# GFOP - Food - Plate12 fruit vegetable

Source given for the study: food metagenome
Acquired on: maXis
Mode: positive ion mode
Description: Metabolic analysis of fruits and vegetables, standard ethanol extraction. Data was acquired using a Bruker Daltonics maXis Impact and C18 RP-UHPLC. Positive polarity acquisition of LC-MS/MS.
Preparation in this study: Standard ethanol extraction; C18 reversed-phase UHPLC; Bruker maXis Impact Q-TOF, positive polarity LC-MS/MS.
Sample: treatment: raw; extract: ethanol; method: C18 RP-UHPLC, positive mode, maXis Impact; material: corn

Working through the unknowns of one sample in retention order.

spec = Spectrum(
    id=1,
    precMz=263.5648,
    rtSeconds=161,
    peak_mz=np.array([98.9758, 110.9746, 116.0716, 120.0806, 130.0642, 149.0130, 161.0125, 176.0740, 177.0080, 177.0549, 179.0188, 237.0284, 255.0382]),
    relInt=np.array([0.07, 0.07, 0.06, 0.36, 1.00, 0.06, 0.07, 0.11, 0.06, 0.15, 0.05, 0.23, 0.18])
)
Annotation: Unknown.

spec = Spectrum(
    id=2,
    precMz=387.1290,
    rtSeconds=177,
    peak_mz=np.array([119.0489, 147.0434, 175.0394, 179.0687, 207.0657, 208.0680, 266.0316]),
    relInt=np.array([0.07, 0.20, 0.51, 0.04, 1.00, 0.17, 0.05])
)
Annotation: Mass differences fit C6H12O6 to 207.0657. [M+H]+ of C17H22O10; probably Sinapoylhexoside, COc1cc(C=CC(=O)OC2OC(CO)C(O)C(O)C2O)cc(OC)c1O or a near isomer.
Possible structures for C17H22O10 [M+H]+ (probability): COc1cc(C=CC(=O)OCC2OC(O)C(O)C(O)C2O)cc(OC)c1O, p=0.11; Sinapoylhexoside, COc1cc(C=CC(=O)OC2OC(CO)C(O)C(O)C2O)cc(OC)c1O, p=0.10; other, p=0.79

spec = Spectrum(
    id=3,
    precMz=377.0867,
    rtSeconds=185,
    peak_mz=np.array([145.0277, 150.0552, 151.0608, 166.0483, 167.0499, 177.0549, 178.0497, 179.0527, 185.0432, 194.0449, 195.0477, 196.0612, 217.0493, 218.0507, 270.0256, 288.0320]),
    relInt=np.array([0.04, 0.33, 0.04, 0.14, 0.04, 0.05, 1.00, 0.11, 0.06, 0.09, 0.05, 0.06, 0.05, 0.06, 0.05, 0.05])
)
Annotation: Best ion formula, uncertain: C16H18NaO9+. A better scan would help confirm this. Much of the strong signal is not assigned to this ion.

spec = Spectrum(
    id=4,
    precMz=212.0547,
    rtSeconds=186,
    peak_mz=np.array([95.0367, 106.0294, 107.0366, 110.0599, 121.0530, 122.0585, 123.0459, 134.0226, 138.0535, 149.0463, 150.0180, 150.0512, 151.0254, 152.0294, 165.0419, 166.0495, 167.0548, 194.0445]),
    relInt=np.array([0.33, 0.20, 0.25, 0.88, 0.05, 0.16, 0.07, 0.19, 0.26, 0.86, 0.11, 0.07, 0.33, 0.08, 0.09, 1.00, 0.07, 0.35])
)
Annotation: Mass differences fit H2O to 194.0445, CH2O2 to 166.0495, C2H2O3 to 138.0535. [M+H]+ of C9H9NO5, probably DIMBOA, COc1ccc2c(c1)OC(O)C(=O)N2O.
Possible structures for C9H9NO5 [M+H]+ (probability): DIMBOA, COc1ccc2c(c1)OC(O)C(=O)N2O, p=0.76; other, p=0.24

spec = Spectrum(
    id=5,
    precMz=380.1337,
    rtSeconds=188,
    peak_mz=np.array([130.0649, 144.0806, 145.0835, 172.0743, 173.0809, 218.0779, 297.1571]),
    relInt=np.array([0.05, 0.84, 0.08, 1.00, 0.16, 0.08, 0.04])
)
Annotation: Assigned ions: 173.0809 C8H13O4+, 144.0806 C10H10N+, 130.0649 C9H8N+. C18H22NO8+; most likely C18H21NO8 as [M+H]+. No structure assigned.

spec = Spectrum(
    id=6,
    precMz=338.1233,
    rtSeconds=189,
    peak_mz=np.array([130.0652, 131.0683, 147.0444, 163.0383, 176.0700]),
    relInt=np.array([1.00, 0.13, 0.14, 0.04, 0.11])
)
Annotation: Mass differences fit C6H10O5 to 176.0700. C16H20NO7+; most likely C16H19NO7 as [M+H]+. No structure assigned.
Possible structures for C16H19NO7 [M+H]+ (probability): Iaa-glucose, O=C(Cc1c[nH]c2ccccc12)OC1OC(CO)C(O)C(O)C1O, p=0.35; 1-DL-(Indole-3-acetyl)-myo-inositol, O=C(Cc1c[nH]c2ccccc12)OC1C(O)C(O)C(O)C(O)C1O, p=0.06; other, p=0.59

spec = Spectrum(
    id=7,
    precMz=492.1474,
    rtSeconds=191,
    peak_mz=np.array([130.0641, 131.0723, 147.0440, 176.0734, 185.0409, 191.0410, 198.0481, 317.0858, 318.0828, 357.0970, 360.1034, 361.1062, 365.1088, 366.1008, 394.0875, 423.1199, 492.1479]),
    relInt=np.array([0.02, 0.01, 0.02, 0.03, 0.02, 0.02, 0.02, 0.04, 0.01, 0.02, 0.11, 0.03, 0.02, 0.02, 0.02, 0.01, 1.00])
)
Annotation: Mass differences fit C5H8O4 to 360.1034. Best ion formula, uncertain: C21H27NNaO11+.

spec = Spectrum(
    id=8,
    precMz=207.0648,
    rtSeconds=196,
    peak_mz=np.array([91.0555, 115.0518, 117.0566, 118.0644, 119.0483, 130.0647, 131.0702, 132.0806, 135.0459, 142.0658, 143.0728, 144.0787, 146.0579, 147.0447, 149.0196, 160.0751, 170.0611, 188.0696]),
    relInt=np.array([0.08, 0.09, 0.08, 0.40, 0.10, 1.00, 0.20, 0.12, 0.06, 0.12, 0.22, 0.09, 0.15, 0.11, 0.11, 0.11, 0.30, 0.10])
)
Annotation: Mass differences fit C2H4O2 to 147.0447. Best ion formula, uncertain: C11H11O4+. Much of the strong signal is not assigned to this ion.

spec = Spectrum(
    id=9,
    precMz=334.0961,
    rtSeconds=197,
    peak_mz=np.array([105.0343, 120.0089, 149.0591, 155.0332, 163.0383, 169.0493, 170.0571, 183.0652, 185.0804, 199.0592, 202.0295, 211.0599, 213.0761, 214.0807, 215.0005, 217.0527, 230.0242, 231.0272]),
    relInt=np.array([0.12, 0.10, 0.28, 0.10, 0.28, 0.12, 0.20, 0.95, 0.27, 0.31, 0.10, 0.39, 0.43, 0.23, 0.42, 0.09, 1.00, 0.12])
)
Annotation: Formula candidates: C13H20NO7S+ (89% of fragment height).

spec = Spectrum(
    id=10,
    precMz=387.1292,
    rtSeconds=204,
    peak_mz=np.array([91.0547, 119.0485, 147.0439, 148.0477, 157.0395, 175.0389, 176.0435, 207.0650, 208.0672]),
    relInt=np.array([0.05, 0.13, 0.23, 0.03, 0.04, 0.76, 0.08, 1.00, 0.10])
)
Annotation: Mass differences fit C6H12O6 to 207.0650. Fragments: 207.0650 C11H11O4+, 175.0389 C10H7O3+, 147.0439 C9H7O2+, 119.0485 C8H7O+. [M+H]+ of C17H22O10; probably Sinapoylhexoside, COc1cc(C=CC(=O)OC2OC(CO)C(O)C(O)C2O)cc(OC)c1O or a near isomer.
Possible structures for C17H22O10 [M+H]+ (probability): COc1cc(C=CC(=O)OCC2OC(O)C(O)C(O)C2O)cc(OC)c1O, p=0.11; Sinapoylhexoside, COc1cc(C=CC(=O)OC2OC(CO)C(O)C(O)C2O)cc(OC)c1O, p=0.10; other, p=0.79

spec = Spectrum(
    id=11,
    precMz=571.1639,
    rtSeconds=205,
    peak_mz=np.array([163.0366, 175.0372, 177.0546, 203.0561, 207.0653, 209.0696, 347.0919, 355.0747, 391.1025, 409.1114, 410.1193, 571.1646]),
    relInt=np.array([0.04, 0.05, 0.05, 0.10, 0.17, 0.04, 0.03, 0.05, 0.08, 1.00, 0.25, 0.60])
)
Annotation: Mass differences fit C6H10O5 to 409.1114. [M+Na]+ of C23H32O15; probably Sibiricose A6, COc1cc(C=CC(=O)OC2C(O)C(CO)OC2(CO)OC2OC(CO)C(O)C(O)C2O)cc(OC)c1O or a near isomer.

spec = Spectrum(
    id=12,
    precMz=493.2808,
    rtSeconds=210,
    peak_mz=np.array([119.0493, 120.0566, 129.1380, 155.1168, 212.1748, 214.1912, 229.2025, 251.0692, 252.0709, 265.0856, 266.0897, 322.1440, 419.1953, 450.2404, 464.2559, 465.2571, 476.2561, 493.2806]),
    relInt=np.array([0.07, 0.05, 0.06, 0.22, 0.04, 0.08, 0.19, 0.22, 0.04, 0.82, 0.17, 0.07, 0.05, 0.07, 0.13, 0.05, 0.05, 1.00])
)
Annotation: Tentatively O=C1C2c3cc(ccc3OC2c2ccc(O)cc2)C2CC(O)=NCCCN1CCCCNCCCN2 or a related isomer (C28H36N4O4, [M+H]+).
Possible structures for C28H36N4O4 [M+H]+ (probability): O=C1C2c3cc(ccc3OC2c2ccc(O)cc2)C2CC(O)=NCCCN1CCCCNCCCN2, p=0.35; O=C1CC2NCCCNCCCCN(CCCN1)C(=O)C=Cc1ccc(O)c(c1)Oc1ccc2cc1, p=0.12; O=C1CC2NCCCNCCCCN(CCCN1)C(=O)C1c3c(cccc32)OC1c1ccc(O)cc1, p=0.11; O=C1CC2NCCCCNCCCN(CCCN1)C(=O)C1c3cc2ccc3OC1c1ccc(O)cc1, p=0.06; other, p=0.36

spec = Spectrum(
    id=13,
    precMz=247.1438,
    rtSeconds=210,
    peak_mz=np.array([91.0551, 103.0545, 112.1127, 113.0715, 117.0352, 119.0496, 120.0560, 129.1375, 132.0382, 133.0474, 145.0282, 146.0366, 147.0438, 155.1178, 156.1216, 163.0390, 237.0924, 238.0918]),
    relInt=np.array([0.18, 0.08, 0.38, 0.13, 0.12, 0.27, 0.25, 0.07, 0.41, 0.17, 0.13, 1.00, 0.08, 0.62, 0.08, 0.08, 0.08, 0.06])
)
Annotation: Low-mass fragments fit 113.0715 C5H9N2O+, 112.1127 C7H14N+, 91.0551 C7H7+. Commonly read as 91.0551 (benzyl or tropylium), though other structures fit.

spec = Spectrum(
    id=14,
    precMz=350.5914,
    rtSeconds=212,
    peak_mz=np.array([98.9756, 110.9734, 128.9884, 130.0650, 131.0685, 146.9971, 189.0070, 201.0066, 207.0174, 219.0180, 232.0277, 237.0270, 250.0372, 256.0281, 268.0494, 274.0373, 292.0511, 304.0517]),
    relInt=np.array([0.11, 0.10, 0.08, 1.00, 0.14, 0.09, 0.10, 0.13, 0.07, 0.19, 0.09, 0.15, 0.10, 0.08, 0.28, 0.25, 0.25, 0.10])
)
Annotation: Low-mass fragments fit 130.0650 C9H8N+. Commonly read as 130.0650 (indole methylene), though other structures fit.

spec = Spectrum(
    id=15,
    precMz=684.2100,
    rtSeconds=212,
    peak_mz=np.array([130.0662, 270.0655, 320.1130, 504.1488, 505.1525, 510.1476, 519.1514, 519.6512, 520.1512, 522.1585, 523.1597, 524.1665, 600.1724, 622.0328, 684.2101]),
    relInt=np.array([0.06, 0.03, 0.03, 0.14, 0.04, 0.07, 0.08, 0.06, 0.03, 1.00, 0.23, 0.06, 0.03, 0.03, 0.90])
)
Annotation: Mass differences fit C6H10O5 to 522.1585, C6H12O6 to 504.1488. Low-mass fragments fit 130.0662 C9H8N+.

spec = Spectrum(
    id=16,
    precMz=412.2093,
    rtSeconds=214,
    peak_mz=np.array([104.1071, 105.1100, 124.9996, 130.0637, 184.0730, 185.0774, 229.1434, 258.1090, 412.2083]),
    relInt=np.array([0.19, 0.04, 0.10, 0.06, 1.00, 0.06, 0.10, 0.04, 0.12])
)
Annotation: Peaks explained: 184.0730 C5H15NO4P+, 104.1071 C5H14NO+. A weak lead: LPC 9:1;O, C17H34NO8P, [M+H]+.

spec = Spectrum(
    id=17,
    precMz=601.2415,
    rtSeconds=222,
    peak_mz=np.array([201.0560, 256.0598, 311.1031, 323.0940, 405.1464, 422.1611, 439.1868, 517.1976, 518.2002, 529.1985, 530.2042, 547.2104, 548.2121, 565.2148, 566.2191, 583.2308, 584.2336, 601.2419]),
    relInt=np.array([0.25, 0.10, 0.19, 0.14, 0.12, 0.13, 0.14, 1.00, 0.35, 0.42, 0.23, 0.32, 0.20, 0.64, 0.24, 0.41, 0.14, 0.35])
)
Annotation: Mass differences fit H2O to 583.2308, 3 H2O to 547.2104, C6H10O5 to 439.1868.

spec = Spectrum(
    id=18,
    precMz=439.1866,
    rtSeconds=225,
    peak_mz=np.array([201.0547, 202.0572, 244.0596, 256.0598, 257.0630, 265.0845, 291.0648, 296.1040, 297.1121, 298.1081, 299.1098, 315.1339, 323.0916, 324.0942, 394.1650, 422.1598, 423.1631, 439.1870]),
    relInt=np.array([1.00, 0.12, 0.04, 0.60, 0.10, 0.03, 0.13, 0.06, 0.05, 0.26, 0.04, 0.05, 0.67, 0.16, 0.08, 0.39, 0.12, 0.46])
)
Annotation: Mass differences fit NH3 to 422.1598. C24H27N2O6+; most likely C24H26N2O6 as [M+H]+. No structure assigned.

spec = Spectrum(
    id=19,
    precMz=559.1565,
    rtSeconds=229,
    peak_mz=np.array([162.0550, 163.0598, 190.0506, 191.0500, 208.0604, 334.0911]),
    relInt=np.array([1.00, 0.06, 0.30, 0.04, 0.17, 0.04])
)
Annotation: Formula candidates: C26H27N2O12+ (94% of fragment height).

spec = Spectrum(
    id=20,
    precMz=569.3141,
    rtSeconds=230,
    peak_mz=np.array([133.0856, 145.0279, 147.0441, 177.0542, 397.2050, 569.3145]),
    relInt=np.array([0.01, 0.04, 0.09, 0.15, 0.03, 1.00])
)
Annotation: [M+Na]+ of C24H50O13, probably dodecaethylene glycol, OCCOCCOCCOCCOCCOCCOCCOCCOCCOCCOCCOCCO. Another ion of the same compound would help confirm this.

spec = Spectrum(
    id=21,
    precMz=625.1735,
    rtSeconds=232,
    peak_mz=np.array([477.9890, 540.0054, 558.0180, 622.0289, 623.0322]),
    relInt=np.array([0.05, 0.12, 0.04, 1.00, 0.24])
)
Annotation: The ion is C28H33O16+. Much of the strong signal is not assigned to this ion.

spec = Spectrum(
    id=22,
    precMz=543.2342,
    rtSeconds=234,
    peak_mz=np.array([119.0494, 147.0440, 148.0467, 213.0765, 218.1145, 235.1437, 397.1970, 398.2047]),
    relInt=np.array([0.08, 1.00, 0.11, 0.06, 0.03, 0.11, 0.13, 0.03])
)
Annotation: Best ion formula, uncertain: C28H35N2O9+.

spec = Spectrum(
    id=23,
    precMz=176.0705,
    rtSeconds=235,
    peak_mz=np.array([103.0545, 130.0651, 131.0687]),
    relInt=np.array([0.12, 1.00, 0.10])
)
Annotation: Mass differences fit CH2O2 to 130.0651. [M+H]+ of C10H9NO2, probably Indole-3-acetic acid, O=C(O)Cc1c[nH]c2ccccc12.
Possible structures for C10H9NO2 [M+H]+ (probability): Indole-3-acetic acid, O=C(O)Cc1c[nH]c2ccccc12, p=0.71; other, p=0.29

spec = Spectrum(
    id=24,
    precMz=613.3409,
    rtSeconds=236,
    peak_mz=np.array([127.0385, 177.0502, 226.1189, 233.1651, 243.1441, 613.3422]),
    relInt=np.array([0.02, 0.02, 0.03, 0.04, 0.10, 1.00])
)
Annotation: The ion is C26H54NaO14+. Another ion of the same compound would help confirm this.

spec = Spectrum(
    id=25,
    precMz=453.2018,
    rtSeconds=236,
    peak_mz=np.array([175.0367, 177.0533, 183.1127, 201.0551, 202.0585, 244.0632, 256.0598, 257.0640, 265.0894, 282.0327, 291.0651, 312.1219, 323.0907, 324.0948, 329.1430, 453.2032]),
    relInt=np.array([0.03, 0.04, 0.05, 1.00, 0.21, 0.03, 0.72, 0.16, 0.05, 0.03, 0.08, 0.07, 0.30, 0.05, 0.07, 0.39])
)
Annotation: Main product ions: 256.0598 C14H10NO4+, 201.0551 C12H9O3+. C25H29N2O6+; most likely C25H28N2O6 as [M+H]+. No structure assigned.
